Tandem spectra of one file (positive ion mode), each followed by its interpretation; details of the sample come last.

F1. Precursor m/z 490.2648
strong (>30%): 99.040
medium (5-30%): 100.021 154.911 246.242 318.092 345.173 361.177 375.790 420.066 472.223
Best ion formula, uncertain: C23H40NO10+. Much of the strong signal is not assigned to this ion. RT 3515 s.

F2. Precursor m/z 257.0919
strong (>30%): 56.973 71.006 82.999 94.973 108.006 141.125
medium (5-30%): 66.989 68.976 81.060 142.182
Neutral losses: C6H8O6 to 81.060. No confident formula. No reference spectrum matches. RT 3513 s.

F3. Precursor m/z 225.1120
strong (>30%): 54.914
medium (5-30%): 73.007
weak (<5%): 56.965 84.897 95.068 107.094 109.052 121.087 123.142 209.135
Ion formula C12H17O4+; adduct and structure open. This scan alone may not settle the call. Much of the strong signal is not assigned to this ion. RT 3514 s.

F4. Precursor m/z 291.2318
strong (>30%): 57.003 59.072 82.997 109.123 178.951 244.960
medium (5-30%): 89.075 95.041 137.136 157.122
Best ion formula, uncertain: C19H31O2+. Much of the strong signal is not assigned to this ion. RT 3512 s.

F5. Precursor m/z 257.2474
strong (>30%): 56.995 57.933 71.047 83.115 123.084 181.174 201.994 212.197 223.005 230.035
Best ion formula, uncertain: C16H33O2+. Much of the strong signal is not assigned to this ion. RT 3513 s.

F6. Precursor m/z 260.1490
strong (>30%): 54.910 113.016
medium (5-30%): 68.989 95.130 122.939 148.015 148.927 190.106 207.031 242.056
Best ion formula, uncertain: C12H22NO5+. Much of the strong signal is not assigned to this ion. RT 3512 s.

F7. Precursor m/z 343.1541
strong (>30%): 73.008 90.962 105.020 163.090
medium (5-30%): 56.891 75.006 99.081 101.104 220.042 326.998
Neutral losses: C6H12O6 to 163.090. No confident formula. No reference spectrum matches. RT 3511 s.

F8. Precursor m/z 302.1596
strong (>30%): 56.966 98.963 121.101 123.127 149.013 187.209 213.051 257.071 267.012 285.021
Ion formula C14H24NO6+; adduct and structure open. This scan alone may not settle the call. Much of the strong signal is not assigned to this ion. RT 3513 s.

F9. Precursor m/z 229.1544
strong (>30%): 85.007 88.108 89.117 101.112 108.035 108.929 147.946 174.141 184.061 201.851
Best ion formula, uncertain: C11H21N2O3+. This scan alone may not settle the call. Much of the strong signal is not assigned to this ion. RT 3513 s.

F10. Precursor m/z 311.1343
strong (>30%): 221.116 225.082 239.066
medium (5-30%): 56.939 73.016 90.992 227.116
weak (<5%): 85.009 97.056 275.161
Reads as siloxane background ion. This scan alone may not settle the call. Estimated probability 0.93. RT 3513 s.

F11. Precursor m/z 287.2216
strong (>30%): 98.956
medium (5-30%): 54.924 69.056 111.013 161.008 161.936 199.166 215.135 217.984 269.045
Best ion formula, uncertain: C16H31O4+. This scan alone may not settle the call. Much of the strong signal is not assigned to this ion. RT 3512 s.

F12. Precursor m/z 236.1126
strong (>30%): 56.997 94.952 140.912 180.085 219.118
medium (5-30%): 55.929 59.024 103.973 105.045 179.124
No confident formula. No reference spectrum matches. RT 3514 s.

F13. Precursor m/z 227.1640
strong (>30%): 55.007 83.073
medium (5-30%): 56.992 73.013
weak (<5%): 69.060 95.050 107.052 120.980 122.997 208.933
Ion formula C13H23O3+; adduct and structure open. This scan alone may not settle the call. Much of the strong signal is not assigned to this ion. RT 3511 s.

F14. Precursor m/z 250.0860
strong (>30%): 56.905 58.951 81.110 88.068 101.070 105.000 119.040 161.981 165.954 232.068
No confident formula. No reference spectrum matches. RT 3514 s.

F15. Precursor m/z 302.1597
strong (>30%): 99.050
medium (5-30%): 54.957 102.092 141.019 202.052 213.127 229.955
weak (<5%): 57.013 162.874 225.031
Ion formula C14H24NO6+; adduct and structure open. This scan alone may not settle the call. Much of the strong signal is not assigned to this ion. RT 3512 s.

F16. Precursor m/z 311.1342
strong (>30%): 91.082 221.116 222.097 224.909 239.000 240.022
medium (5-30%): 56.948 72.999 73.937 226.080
Reads as siloxane background ion. This scan alone may not settle the call. Estimated probability 0.93. RT 3514 s.

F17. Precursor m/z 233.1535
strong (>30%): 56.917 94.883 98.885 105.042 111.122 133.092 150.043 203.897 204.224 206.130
Best ion formula, uncertain: C15H21O2+. Much of the strong signal is not assigned to this ion. RT 3511 s.

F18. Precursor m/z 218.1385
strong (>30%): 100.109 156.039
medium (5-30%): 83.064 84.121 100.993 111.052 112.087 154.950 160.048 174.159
Best ion formula, uncertain: C10H20NO4+. Much of the strong signal is not assigned to this ion. RT 3514 s.

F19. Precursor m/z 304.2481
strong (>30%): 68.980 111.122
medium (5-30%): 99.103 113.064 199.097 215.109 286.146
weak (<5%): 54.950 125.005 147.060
Ion formula C16H34NO4+; adduct and structure open. This scan alone may not settle the call. Much of the strong signal is not assigned to this ion. RT 3511 s.

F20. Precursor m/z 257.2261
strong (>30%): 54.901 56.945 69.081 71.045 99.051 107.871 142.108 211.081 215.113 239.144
No confident formula. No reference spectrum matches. RT 3515 s.

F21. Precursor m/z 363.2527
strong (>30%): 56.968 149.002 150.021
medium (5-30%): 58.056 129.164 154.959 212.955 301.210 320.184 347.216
Best ion formula, uncertain: C22H35O4+. Much of the strong signal is not assigned to this ion. RT 3514 s.

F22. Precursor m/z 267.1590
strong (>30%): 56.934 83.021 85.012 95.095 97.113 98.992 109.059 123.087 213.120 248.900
Best ion formula, uncertain: C15H23O4+. This spectrum alone may not be enough to confirm it. Much of the strong signal is not assigned to this ion. RT 3511 s.

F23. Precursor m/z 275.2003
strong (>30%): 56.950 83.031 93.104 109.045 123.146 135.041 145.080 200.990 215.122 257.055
No confident formula. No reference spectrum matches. RT 3515 s.

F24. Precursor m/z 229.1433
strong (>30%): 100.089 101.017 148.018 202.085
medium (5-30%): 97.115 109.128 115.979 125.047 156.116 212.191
Best ion formula, uncertain: C12H21O4+. Much of the strong signal is not assigned to this ion. RT 3511 s.

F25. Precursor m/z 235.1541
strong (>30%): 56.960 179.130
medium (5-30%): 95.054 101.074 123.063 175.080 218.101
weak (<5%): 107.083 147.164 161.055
Ion formula C11H23O5+; adduct and structure open. This scan alone may not settle the call. RT 3511 s.

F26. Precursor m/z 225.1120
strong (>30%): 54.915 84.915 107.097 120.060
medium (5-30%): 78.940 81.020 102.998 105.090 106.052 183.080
Ion formula C12H17O4+; adduct and structure open. This scan alone may not settle the call. Much of the strong signal is not assigned to this ion. RT 3510 s.

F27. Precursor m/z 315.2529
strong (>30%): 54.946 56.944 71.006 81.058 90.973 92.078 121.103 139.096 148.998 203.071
Best ion formula, uncertain: C18H35O4+. Much of the strong signal is not assigned to this ion. RT 3515 s.

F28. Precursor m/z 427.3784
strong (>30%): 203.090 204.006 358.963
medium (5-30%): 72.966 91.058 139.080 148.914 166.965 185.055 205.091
Ion formula C26H51O4+; adduct and structure open. This scan alone may not settle the call. Much of the strong signal is not assigned to this ion. RT 3515 s.

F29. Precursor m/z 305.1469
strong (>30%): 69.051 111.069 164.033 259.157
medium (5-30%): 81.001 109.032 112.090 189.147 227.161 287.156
Best ion formula, uncertain: C14H22N2NaO4+. This scan alone may not settle the call. RT 3514 s.

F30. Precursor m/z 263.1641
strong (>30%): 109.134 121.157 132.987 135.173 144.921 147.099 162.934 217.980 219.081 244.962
Best ion formula, uncertain: C16H23O3+. This scan alone may not settle the call. Much of the strong signal is not assigned to this ion. RT 3512 s.

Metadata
Source: Homo sapiens
Acquired on: Orbitrap Eclipse
Method: MS/MS in quadrupole linear ion trap
Material: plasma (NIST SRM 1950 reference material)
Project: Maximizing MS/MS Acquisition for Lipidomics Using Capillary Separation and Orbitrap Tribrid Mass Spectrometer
Tags: lipidomics, nanoLC, tribrid instrument
